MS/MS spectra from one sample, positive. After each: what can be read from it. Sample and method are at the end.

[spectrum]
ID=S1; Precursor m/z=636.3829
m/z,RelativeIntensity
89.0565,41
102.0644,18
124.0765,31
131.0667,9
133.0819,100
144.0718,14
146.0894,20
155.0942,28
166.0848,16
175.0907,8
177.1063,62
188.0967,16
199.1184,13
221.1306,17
Best ion formula, uncertain: C27H58NO15+. The call may need more than this one scan. Much of the strong signal is not assigned to this ion. Eluted at 271 s.

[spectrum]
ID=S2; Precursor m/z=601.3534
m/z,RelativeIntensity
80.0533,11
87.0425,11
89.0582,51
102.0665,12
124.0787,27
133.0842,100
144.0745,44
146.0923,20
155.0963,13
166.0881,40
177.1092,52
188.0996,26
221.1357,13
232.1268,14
Low-mass fragments fit 146.0923 C5H12N3O2+, 102.0665 C3H8N3O+. No confident formula. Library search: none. Eluted at 269 s.

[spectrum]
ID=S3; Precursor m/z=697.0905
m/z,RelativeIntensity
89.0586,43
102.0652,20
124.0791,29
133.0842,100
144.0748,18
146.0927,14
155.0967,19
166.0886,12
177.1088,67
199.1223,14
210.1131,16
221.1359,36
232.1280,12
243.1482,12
Low-mass fragments fit 146.0927 C5H12N3O2+. No confident formula. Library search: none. Eluted at 274 s.

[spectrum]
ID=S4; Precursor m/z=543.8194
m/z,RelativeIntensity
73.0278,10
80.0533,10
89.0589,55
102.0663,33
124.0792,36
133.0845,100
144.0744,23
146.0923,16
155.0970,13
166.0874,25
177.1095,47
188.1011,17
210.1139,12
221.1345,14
Low-mass fragments fit 146.0923 C5H12N3O2+, 102.0663 C3H8N3O+. No confident formula. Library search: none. Eluted at 274 s.

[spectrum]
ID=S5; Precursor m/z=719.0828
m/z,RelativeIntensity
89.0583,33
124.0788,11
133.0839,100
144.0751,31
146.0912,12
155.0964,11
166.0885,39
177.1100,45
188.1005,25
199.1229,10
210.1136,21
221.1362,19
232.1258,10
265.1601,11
No confident formula. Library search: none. Eluted at 275 s.

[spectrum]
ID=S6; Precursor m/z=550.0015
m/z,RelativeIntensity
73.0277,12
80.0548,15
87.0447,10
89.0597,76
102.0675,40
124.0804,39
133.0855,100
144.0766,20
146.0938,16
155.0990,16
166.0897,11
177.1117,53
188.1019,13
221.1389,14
Low-mass fragments fit 144.0766 C5H10N3O2+, 133.0855 C6H13O3+, 89.0597 C4H9O2+. Possible markers: 133.0855 (polyethylene glycol unit), 89.0597 (polyethylene glycol unit). No confident formula. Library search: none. Eluted at 265 s.

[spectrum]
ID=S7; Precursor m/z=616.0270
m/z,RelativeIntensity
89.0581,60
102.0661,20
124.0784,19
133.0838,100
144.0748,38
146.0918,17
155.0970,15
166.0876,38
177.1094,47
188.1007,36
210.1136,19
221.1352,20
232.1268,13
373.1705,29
Low-mass fragments fit 146.0918 C5H12N3O2+, 102.0661 C3H8N3O+. No confident formula. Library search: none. Eluted at 269 s.

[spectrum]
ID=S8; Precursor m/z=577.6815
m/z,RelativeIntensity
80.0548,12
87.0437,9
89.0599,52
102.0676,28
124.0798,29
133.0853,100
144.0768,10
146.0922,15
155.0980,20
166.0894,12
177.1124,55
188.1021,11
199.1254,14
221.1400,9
Low-mass fragments fit 146.0922 C5H12N3O2+, 144.0768 C5H10N3O2+, 133.0853 C6H13O3+, 89.0599 C4H9O2+, 87.0437 C4H7O2+. Possible markers: 133.0853 (polyethylene glycol unit), 89.0599 (polyethylene glycol unit). No confident formula. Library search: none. Eluted at 268 s.

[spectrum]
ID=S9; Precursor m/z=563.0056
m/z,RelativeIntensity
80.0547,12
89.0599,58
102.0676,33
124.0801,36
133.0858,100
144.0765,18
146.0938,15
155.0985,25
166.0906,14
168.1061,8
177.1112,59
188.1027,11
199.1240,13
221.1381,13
Low-mass fragments fit 144.0765 C5H10N3O2+, 133.0858 C6H13O3+, 89.0599 C4H9O2+. Possible markers: 133.0858 (polyethylene glycol unit), 89.0599 (polyethylene glycol unit). No confident formula. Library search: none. Eluted at 266 s.

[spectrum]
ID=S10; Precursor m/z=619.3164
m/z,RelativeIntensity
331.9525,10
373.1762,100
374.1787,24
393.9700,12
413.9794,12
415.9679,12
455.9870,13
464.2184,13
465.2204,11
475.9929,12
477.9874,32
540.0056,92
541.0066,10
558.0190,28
Ion C34H43N4O7+, likely [M+H]+ of C34H42N4O7; structure open. Much of the strong signal is not assigned to this ion. Eluted at 266 s.

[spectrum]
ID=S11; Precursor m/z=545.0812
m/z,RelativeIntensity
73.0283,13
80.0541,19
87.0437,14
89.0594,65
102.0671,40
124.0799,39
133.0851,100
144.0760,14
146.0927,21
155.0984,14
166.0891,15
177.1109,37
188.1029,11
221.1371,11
Low-mass fragments fit 146.0927 C5H12N3O2+, 89.0594 C4H9O2+, 87.0437 C4H7O2+, 73.0283 C3H5O2+. Possible markers: 89.0594 (polyethylene glycol unit). No confident formula. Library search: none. Eluted at 275 s.

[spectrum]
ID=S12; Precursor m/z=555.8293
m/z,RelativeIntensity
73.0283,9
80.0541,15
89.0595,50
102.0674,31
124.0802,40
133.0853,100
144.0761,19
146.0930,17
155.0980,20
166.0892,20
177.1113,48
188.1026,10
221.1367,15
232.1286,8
Low-mass fragments fit 144.0761 C5H10N3O2+, 133.0853 C6H13O3+, 89.0595 C4H9O2+, 73.0283 C3H5O2+. Possible markers: 133.0853 (polyethylene glycol unit), 89.0595 (polyethylene glycol unit). No confident formula. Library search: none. Eluted at 275 s.

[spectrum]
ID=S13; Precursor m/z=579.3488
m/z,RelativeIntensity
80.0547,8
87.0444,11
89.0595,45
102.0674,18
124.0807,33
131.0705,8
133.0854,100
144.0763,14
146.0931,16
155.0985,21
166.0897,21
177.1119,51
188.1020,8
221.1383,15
Low-mass fragments fit 144.0763 C5H10N3O2+, 133.0854 C6H13O3+, 131.0705 C6H11O3+, 89.0595 C4H9O2+, 87.0444 C4H7O2+. Possible markers: 133.0854 (polyethylene glycol unit), 89.0595 (polyethylene glycol unit). No confident formula. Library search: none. Eluted at 266 s.

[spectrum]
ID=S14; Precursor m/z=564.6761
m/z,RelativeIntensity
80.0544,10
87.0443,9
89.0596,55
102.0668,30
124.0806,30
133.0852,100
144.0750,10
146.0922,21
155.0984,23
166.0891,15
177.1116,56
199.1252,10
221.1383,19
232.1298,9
Low-mass fragments fit 146.0922 C5H12N3O2+, 133.0852 C6H13O3+, 89.0596 C4H9O2+, 87.0443 C4H7O2+. Possible markers: 133.0852 (polyethylene glycol unit), 89.0596 (polyethylene glycol unit). No confident formula. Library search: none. Eluted at 267 s.

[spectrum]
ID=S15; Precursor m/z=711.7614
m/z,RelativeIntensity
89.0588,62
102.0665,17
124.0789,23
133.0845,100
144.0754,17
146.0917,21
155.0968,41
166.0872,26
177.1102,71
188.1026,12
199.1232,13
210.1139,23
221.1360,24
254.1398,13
Low-mass fragments fit 146.0917 C5H12N3O2+, 102.0665 C3H8N3O+. No confident formula. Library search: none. Eluted at 275 s.

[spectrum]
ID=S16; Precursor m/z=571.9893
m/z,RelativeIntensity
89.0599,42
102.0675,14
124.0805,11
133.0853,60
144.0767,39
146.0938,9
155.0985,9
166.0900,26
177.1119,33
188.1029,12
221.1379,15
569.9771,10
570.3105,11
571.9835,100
Low-mass fragments fit 144.0767 C5H10N3O2+, 133.0853 C6H13O3+, 89.0599 C4H9O2+. Possible markers: 133.0853 (polyethylene glycol unit), 89.0599 (polyethylene glycol unit). No confident formula. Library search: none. Eluted at 265 s.

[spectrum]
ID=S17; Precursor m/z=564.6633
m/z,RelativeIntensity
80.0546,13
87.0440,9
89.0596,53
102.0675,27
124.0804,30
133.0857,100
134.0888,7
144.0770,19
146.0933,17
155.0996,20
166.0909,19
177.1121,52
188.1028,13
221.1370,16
Low-mass fragments fit 144.0770 C5H10N3O2+, 133.0857 C6H13O3+, 89.0596 C4H9O2+, 87.0440 C4H7O2+. Possible markers: 133.0857 (polyethylene glycol unit), 89.0596 (polyethylene glycol unit). No confident formula. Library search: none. Eluted at 265 s.

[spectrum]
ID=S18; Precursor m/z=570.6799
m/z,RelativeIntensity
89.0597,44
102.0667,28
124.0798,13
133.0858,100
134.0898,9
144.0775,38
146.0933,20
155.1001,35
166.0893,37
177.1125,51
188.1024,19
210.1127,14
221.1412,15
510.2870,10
Low-mass fragments fit 133.0858 C6H13O3+, 89.0597 C4H9O2+. Possible markers: 133.0858 (polyethylene glycol unit), 89.0597 (polyethylene glycol unit). No confident formula. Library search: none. Eluted at 268 s.

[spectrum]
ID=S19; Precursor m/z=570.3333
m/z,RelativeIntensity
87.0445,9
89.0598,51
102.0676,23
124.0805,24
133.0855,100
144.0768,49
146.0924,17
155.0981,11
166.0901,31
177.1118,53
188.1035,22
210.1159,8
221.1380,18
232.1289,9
Low-mass fragments fit 146.0924 C5H12N3O2+, 144.0768 C5H10N3O2+, 133.0855 C6H13O3+, 89.0598 C4H9O2+. Possible markers: 133.0855 (polyethylene glycol unit), 89.0598 (polyethylene glycol unit). No confident formula. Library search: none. Eluted at 265 s.

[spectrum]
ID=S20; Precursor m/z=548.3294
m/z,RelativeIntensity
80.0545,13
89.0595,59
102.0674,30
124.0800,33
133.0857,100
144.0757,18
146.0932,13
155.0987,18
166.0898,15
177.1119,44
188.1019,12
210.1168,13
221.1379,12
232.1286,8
Low-mass fragments fit 133.0857 C6H13O3+, 89.0595 C4H9O2+. Possible markers: 133.0857 (polyethylene glycol unit), 89.0595 (polyethylene glycol unit). No confident formula. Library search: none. Eluted at 264 s.

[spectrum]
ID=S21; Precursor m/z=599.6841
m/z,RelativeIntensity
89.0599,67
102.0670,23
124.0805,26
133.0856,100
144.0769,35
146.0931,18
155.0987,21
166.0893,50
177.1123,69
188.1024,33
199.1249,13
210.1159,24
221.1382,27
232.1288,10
Low-mass fragments fit 144.0769 C5H10N3O2+, 133.0856 C6H13O3+, 89.0599 C4H9O2+. Possible markers: 133.0856 (polyethylene glycol unit), 89.0599 (polyethylene glycol unit). No confident formula. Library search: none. Eluted at 268 s.

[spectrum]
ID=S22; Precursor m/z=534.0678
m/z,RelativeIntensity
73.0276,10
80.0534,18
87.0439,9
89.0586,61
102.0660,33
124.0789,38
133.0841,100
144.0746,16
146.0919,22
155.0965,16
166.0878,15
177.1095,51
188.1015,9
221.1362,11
Low-mass fragments fit 146.0919 C5H12N3O2+, 102.0660 C3H8N3O+, 87.0439 C4H7O2+. No confident formula. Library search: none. Eluted at 274 s.

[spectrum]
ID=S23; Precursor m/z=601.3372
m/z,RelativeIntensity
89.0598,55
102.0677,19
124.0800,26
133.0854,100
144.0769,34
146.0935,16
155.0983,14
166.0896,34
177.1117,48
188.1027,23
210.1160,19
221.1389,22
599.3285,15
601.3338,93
Low-mass fragments fit 144.0769 C5H10N3O2+, 133.0854 C6H13O3+, 89.0598 C4H9O2+. Possible markers: 133.0854 (polyethylene glycol unit), 89.0598 (polyethylene glycol unit). No confident formula. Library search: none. Eluted at 267 s.

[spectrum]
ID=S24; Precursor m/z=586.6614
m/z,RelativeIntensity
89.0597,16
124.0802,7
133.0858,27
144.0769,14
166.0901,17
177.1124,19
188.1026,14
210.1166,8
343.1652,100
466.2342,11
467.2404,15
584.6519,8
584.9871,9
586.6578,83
Low-mass fragments fit 144.0769 C5H10N3O2+, 133.0858 C6H13O3+, 89.0597 C4H9O2+. Possible markers: 133.0858 (polyethylene glycol unit), 89.0597 (polyethylene glycol unit). No confident formula. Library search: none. Eluted at 266 s.

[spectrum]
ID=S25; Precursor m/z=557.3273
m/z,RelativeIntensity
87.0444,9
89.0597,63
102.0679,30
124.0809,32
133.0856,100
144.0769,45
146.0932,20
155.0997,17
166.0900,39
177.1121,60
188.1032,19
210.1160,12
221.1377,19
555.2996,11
Low-mass fragments fit 144.0769 C5H10N3O2+, 133.0856 C6H13O3+, 89.0597 C4H9O2+, 87.0444 C4H7O2+. Possible markers: 133.0856 (polyethylene glycol unit), 89.0597 (polyethylene glycol unit). No confident formula. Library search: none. Eluted at 265 s.

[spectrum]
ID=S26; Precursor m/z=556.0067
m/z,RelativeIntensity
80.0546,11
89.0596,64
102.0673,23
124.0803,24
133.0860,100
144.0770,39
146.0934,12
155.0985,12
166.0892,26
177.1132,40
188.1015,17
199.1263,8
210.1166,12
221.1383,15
Low-mass fragments fit 144.0770 C5H10N3O2+, 133.0860 C6H13O3+, 89.0596 C4H9O2+. Possible markers: 133.0860 (polyethylene glycol unit), 89.0596 (polyethylene glycol unit). No confident formula. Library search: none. Eluted at 265 s.

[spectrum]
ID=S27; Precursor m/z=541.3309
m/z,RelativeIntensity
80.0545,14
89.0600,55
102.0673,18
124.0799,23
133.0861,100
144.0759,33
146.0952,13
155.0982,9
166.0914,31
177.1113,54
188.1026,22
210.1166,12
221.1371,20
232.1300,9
Low-mass fragments fit 133.0861 C6H13O3+, 89.0600 C4H9O2+. Possible markers: 133.0861 (polyethylene glycol unit), 89.0600 (polyethylene glycol unit). No confident formula. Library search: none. Eluted at 264 s.

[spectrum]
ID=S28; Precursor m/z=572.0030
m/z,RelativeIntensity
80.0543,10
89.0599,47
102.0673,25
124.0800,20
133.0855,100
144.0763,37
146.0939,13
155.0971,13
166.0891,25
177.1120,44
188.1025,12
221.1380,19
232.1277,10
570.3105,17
Low-mass fragments fit 144.0763 C5H10N3O2+, 133.0855 C6H13O3+, 89.0599 C4H9O2+. Possible markers: 133.0855 (polyethylene glycol unit), 89.0599 (polyethylene glycol unit). No confident formula. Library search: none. Eluted at 267 s.

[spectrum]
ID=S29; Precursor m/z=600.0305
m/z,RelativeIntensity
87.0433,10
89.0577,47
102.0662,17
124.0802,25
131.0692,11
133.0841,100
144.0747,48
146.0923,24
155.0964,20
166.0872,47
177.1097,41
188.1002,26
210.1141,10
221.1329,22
Low-mass fragments fit 146.0923 C5H12N3O2+, 102.0662 C3H8N3O+. No confident formula. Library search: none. Eluted at 269 s.

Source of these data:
Organism or sample type: Homo sapiens
Instrument: maXis
Clinical group: Crohn's disease
Material: feces
Data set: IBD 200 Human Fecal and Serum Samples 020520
